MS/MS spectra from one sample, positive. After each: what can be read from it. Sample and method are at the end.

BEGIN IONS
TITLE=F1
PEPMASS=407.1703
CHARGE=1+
407.1697 100 C21H27O8+ (precursor)
389.1563 46
343.1544 44 C20H23O5+
301.1438 35 C18H21O4+
283.1338 34 C18H19O3+
371.1873 32
371.1483 32 C21H23O6+
255.1384 32 C17H19O2+
361.1652 31 C20H25O6+
329.1385 30 C19H21O5+
END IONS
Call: Ion C21H27O8+, likely [M+H]+ of C21H26O8; structure open. Retention time: 384 s.

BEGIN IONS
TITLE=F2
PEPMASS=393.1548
393.1539 100 C20H25O8+ (precursor)
375.1443 48 C20H23O7+
329.1392 42 C19H21O5+
375.1825 38
347.1498 35 C19H23O6+
301.1444 34 C18H21O4+
329.1753 34
241.1221 33 C16H17O2+
269.1182 32 C17H17O3+
283.1334 31 C18H19O3+
END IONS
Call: Ion C20H25O8+, likely [M+H]+ of C20H24O8; structure open. Retention time: 365 s.

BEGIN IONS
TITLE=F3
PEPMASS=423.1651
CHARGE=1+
423.1639 100 C21H27O9+ (precursor)
299.1281 49 C18H19O4+
405.1487 45
359.1478 43
313.1436 42 C19H21O4+
341.1387 40 C20H21O5+
327.1230 39 C19H19O5+
271.1334 38 C17H19O3+
345.1340 37 C19H21O6+
387.1863 36
END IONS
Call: Ion C21H27O9+, likely [M+H]+ of C21H26O9; structure open. Class: Prenol lipids. Retention time: 350 s.

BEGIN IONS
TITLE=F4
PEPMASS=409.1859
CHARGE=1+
391.1786 100
345.1701 88 C20H25O5+
373.1650 87 C21H25O6+
327.1595 75 C20H23O4+
285.1489 74 C18H21O3+
409.1893 66 C21H29O8+ (precursor)
331.1548 64 C19H23O5+
313.1437 64 C19H21O4+
299.1646 61 C19H23O3+
285.1125 61
END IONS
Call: Ion C21H29O8+, likely [M+H]+ of C21H28O8; structure open. Retention time: 372 s.

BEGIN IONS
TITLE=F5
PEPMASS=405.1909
405.1924 100 C22H29O7+ (precursor)
387.1830 78
341.1753 68 C21H25O4+
369.1703 51 C22H25O5+
359.1866 42 C21H27O5+
281.1535 37 C19H21O2+
327.1593 35 C20H23O4+
299.1642 34 C19H23O3+
387.1419 32
225.1277 32 C16H17O+
END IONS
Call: Ion C22H29O7+, likely [M+H]+ of C22H28O7; structure open. Retention time: 395 s.

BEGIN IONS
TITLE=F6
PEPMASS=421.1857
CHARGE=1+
421.1866 100 C22H29O8+ (precursor)
403.1775 60
357.1701 50 C21H25O5+
343.1547 43 C20H23O5+
375.1809 34 C21H27O6+
339.1595 32 C21H23O4+
385.1617 32
297.1494 31 C19H21O3+
315.1597 30 C19H23O4+
311.1646 30 C20H23O3+
END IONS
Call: Ion C22H29O8+, likely [M+H]+ of C22H28O8; structure open. Retention time: 381 s.
Chance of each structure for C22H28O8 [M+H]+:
- CC1CC12C(=O)C1=C(C(=O)C2O)C2(C)CCCC(C)(CC(=O)O)C2C(O)C1OC=O, p=0.10
- not listed, p=0.90

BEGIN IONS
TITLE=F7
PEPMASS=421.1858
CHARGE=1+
421.1876 100 C22H29O8+ (precursor)
403.1768 60
357.1703 43 C21H25O5+
297.1491 42 C19H21O3+
385.1647 42 C22H25O6+
339.1595 39 C21H23O4+
343.1546 36 C20H23O5+
311.1644 33 C20H23O3+
325.1438 31 C20H21O4+
315.1593 29 C19H23O4+
END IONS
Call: Ion C22H29O8+, likely [M+H]+ of C22H28O8; structure open. Retention time: 386 s.

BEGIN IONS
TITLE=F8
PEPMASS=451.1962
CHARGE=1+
387.1828 100
415.1760 94 C23H27O7+
433.1925 93
327.1596 89 C20H23O4+
369.1702 86 C22H25O5+
267.1378 82 C18H19O2+
355.1550 78 C21H23O5+
373.1655 76 C21H25O6+
313.1440 70 C19H21O4+
145.1013 68 C11H13+
END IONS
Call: Ion C23H31O9+, likely [M+H]+ of C23H30O9; structure open. This scan alone may not settle the call. Retention time: 361 s.

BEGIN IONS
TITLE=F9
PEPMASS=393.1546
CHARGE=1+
393.1542 100 C20H25O8+ (precursor)
375.1441 51 C20H23O7+
329.1385 48 C19H21O5+
375.1826 45
347.1499 44 C19H23O6+
357.1705 43
301.1441 42 C18H21O4+
329.1753 39
255.1383 37 C17H19O2+
287.1280 35 C17H19O4+
END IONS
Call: Ion C20H25O8+, likely [M+H]+ of C20H24O8; structure open. Retention time: 352 s.

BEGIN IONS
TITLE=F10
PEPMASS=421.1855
421.1882 100 C22H29O8+ (precursor)
403.1783 61
357.1704 59 C21H25O5+
385.1653 46 C22H25O6+
339.1598 45 C21H23O4+
311.1645 37 C20H23O3+
255.1387 34 C17H19O2+
297.1489 34 C19H21O3+
315.1596 33 C19H23O4+
357.1330 33 C20H21O6+
END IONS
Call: Ion C22H29O8+, likely [M+H]+ of C22H28O8; structure open. Retention time: 361 s.

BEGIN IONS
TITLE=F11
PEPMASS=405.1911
405.1934 100 C22H29O7+ (precursor)
387.1857 76
341.1753 56 C21H25O4+
359.1496 44 C20H23O6+
369.1719 40
359.1871 39
281.1540 38 C19H21O2+
387.1433 37
323.1644 36 C21H23O3+
341.1389 36 C20H21O5+
END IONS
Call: Ion C22H29O7+, likely [M+H]+ of C22H28O7; structure open. Retention time: 371 s.

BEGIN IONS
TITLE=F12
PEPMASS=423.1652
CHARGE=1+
423.1640 100 C21H27O9+ (precursor)
405.1467 78
359.1492 64 C20H23O6+
345.1342 58 C19H21O6+
299.1285 52 C18H19O4+
313.1442 49 C19H21O4+
317.1388 48 C18H21O5+
405.1942 47
377.1597 44 C20H25O7+
359.1869 43
END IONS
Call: Ion C21H27O9+, likely [M+H]+ of C21H26O9; structure open. Retention time: 362 s.

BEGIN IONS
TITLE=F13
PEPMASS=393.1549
393.1533 100 C20H25O8+ (precursor)
375.1439 42 C20H23O7+
329.1384 41 C19H21O5+
375.1821 39
329.1755 38
315.1229 33 C18H19O5+
301.1442 33 C18H21O4+
347.1494 31 C19H23O6+
357.1711 30
311.1646 29
END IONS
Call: Ion C20H25O8+, likely [M+H]+ of C20H24O8; structure open. Retention time: 372 s.

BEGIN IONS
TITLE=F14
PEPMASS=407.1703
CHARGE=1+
407.1710 100 C21H27O8+ (precursor)
343.1545 59 C20H23O5+
389.1582 59
315.1596 43 C19H23O4+
361.1658 41 C20H25O6+
371.1466 40
329.1387 36 C19H21O5+
301.1444 36 C18H21O4+
297.1490 35 C19H21O3+
283.1335 35 C18H19O3+
END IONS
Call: Ion C21H27O8+, likely [M+H]+ of C21H26O8; structure open. Retention time: 365 s.

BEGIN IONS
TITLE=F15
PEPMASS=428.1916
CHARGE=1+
393.1526 100
365.1590 77 C19H25O7+
347.1490 62 C19H23O6+
333.1335 56 C18H21O6+
411.1619 51
375.1430 48 C20H23O7+
375.1812 45
315.1227 41 C18H19O5+
351.1447 41 C18H23O7+
287.1280 40 C17H19O4+
END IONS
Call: Ion C20H30NO9+, likely [M+NH4]+ of C20H26O9; structure open. Retention time: 366 s.

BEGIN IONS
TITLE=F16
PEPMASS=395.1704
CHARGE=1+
395.1712 100 C20H27O8+ (precursor)
377.1577 88
331.1545 88 C19H23O5+
271.1334 70 C17H19O3+
299.1279 63 C18H19O4+
317.1389 63 C18H21O5+
349.1653 60 C19H25O6+
359.1479 59
229.1226 58 C15H17O2+
289.1443 57 C17H21O4+
END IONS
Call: Ion C20H27O8+, likely [M+H]+ of C20H26O8; structure open. Retention time: 395 s.

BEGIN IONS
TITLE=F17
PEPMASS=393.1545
393.1530 100 C20H25O8+ (precursor)
375.1814 52
329.1754 51
375.1429 50
329.1381 43 C19H21O5+
269.1529 37 C18H21O2+
241.1227 36 C16H17O2+
357.1698 35
311.1643 35
227.1071 34 C15H15O2+
END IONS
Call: Ion C20H25O8+, likely [M+H]+ of C20H24O8; structure open. Retention time: 385 s.

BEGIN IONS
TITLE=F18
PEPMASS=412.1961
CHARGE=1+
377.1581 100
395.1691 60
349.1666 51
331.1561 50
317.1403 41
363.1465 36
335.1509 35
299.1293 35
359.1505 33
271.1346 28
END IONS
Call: Best ion formula, uncertain: C20H30NO8+. Another ion of the same compound would help confirm this. Retention time: 396 s.

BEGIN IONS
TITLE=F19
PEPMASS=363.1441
363.1432 100 C19H23O7+ (precursor)
345.1708 74
299.1643 55
317.1752 46
327.1595 46
317.1389 41 C18H21O5+
285.1485 38 C18H21O3+
345.1329 37 C19H21O6+
299.1285 35 C18H19O4+
271.1693 35
END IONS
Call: Ion C19H23O7+, likely [M+H]+ of C19H22O7; structure open. Retention time: 357 s.

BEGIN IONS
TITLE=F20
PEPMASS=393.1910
375.1815 100 C21H27O6+
329.1753 88 C20H25O4+
375.1436 83
311.1646 71 C20H23O3+
347.1492 71 C19H23O6+
329.1385 70 C19H21O5+
393.1935 68 C21H29O7+ (precursor)
357.1701 67 C21H25O5+
287.1283 65 C17H19O4+
301.1439 65 C18H21O4+
END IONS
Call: Ion C21H29O7+, likely [M+H]+ of C21H28O7; structure open. Retention time: 381 s.

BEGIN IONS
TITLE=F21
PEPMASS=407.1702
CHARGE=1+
407.1703 100 C21H27O8+ (precursor)
389.1558 50
343.1538 48 C20H23O5+
255.1380 43 C17H19O2+
361.1652 42 C20H25O6+
283.1332 40 C18H19O3+
329.1386 37 C19H21O5+
343.1915 36
241.1227 35 C16H17O2+
301.1438 34 C18H21O4+
END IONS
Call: Ion C21H27O8+, likely [M+H]+ of C21H26O8; structure open. Retention time: 396 s.

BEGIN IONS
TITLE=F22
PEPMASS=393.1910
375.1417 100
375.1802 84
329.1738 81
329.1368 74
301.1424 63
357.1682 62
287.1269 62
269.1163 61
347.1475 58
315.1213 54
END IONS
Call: Ion C21H29O7+, likely [M+H]+ of C21H28O7; structure open. Retention time: 373 s.

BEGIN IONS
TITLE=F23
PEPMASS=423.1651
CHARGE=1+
423.1639 100 C21H27O9+ (precursor)
387.1836 41
405.1997 39
299.1284 39 C18H19O4+
345.1333 38 C19H21O6+
271.1332 36 C17H19O3+
359.1885 36
405.1458 36
313.1438 35 C19H21O4+
345.1707 33 C20H25O5+
END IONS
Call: Ion C21H27O9+, likely [M+H]+ of C21H26O9; structure open. This scan alone may not settle the call. Retention time: 380 s.

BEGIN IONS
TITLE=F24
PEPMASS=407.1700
407.1694 100 C21H27O8+ (precursor)
389.1555 54
343.1540 47 C20H23O5+
255.1382 35 C17H19O2+
283.1331 35 C18H19O3+
329.1389 34 C19H21O5+
361.1653 33 C20H25O6+
241.1221 32 C16H17O2+
297.1487 30 C19H21O3+
371.1886 30
END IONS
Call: Ion C21H27O8+, likely [M+H]+ of C21H26O8; structure open. Retention time: 390 s.

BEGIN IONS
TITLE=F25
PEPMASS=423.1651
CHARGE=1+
423.1644 100 C21H27O9+ (precursor)
405.1485 51
299.1281 50 C18H19O4+
359.1487 44 C20H23O6+
345.1339 42 C19H21O6+
387.1853 36
313.1443 36 C19H21O4+
327.1228 35 C19H19O5+
211.1124 35 C15H15O+
253.1230 35 C17H17O2+
END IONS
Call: Ion C21H27O9+, likely [M+H]+ of C21H26O9; structure open. Retention time: 356 s.

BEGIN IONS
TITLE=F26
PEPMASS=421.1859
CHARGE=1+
421.1880 100 C22H29O8+ (precursor)
403.1768 69
357.1699 65 C21H25O5+
385.1637 50 C22H25O6+
311.1644 49 C20H23O3+
339.1594 46 C21H23O4+
343.1549 46 C20H23O5+
297.1489 42 C19H21O3+
375.1827 39
283.1335 39 C18H19O3+
END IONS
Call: Ion C22H29O8+, likely [M+H]+ of C22H28O8; structure open. Retention time: 373 s.

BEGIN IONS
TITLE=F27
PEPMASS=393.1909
329.1754 100 C20H25O4+
393.1926 96 C21H29O7+ (precursor)
375.1819 83
315.1596 80 C19H23O4+
375.1432 79
301.1440 74 C18H21O4+
357.1705 72 C21H25O5+
255.1380 70 C17H19O2+
241.1230 69 C16H17O2+
315.1228 68 C18H19O5+
END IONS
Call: Ion C21H29O7+, likely [M+H]+ of C21H28O7; structure open. Retention time: 388 s.

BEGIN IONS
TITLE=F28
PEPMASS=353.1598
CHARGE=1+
335.1496 100 C18H23O6+
289.1440 88 C17H21O4+
307.1531 81
247.1330 70 C15H19O3+
353.1606 68 C18H25O7+ (precursor)
275.1284 66 C16H19O4+
229.1226 64 C15H17O2+
317.1388 57 C18H21O5+
215.1070 54 C14H15O2+
159.1173 52 C12H15+
END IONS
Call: Ion C18H25O7+, likely [M+H]+ of C18H24O7; structure open. Retention time: 385 s.

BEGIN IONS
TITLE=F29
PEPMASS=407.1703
407.1707 100 C21H27O8+ (precursor)
389.1564 52
343.1540 45 C20H23O5+
283.1334 42 C18H19O3+
361.1652 40 C20H25O6+
371.1476 35
255.1379 32 C17H19O2+
315.1600 32 C19H23O4+
311.1281 31 C19H19O4+
301.1442 31 C18H21O4+
END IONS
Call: Ion C21H27O8+, likely [M+H]+ of C21H26O8; structure open. Retention time: 372 s.

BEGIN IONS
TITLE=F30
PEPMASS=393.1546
393.1534 100 C20H25O8+ (precursor)
375.1814 42
329.1385 42 C19H21O5+
375.1430 39 C20H23O7+
329.1758 37
357.1702 37
301.1442 29 C18H21O4+
287.1284 29 C17H19O4+
315.1228 27 C18H19O5+
269.1538 27 C18H21O2+
END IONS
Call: Ion C20H25O8+, likely [M+H]+ of C20H24O8; structure open. Retention time: 378 s.

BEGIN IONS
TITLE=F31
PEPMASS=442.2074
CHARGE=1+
407.1746 100
361.1651 69 C20H25O6+
389.1584 63
347.1496 48 C19H23O6+
329.1386 46 C19H21O5+
301.1439 42 C18H21O4+
343.1540 39 C20H23O5+
407.1306 37
375.1454 36
379.1794 35
END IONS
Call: Ion C21H32NO9+, likely [M+NH4]+ of C21H28O9; structure open. Retention time: 357 s.

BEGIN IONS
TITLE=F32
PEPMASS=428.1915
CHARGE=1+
393.1527 100
347.1494 64 C19H23O6+
365.1602 64 C19H25O7+
375.1435 59 C20H23O7+
333.1338 52 C18H21O6+
411.1626 50
315.1231 45 C18H19O5+
287.1281 45 C17H19O4+
379.1392 34 C19H23O8+
361.1286 34 C19H21O7+
END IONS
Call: Ion C20H30NO9+, likely [M+NH4]+ of C20H26O9; structure open. Retention time: 351 s.

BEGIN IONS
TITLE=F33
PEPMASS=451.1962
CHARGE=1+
309.1490 100 C20H21O3+
433.1937 91
327.1596 91 C20H23O4+
387.1831 75
373.1668 73
415.1776 69
341.1761 69 C21H25O4+
281.1537 68 C19H21O2+
355.1541 65 C21H23O5+
369.1698 64 C22H25O5+
END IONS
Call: Best ion formula, uncertain: C23H31O9+. Retention time: 374 s.

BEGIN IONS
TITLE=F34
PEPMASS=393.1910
375.1435 100
329.1385 98 C19H21O5+
329.1755 97 C20H25O4+
347.1493 83 C19H23O6+
375.1823 83
393.1950 81 C21H29O7+ (precursor)
357.1706 76 C21H25O5+
283.1335 75 C18H19O3+
269.1182 73
301.1440 72 C18H21O4+
END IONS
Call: Ion C21H29O7+, likely [M+H]+ of C21H28O7; structure open. Retention time: 366 s.

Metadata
Source given for the study: environmental samples
MS platform: Q Exactive
Study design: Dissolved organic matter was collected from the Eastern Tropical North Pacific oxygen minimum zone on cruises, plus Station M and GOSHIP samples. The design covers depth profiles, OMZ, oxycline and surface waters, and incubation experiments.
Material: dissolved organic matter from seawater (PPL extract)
Extract: solid phase extraction (PPL), methanol
Method: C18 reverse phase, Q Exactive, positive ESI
Data set: Lab ETNP 2017 and 2018
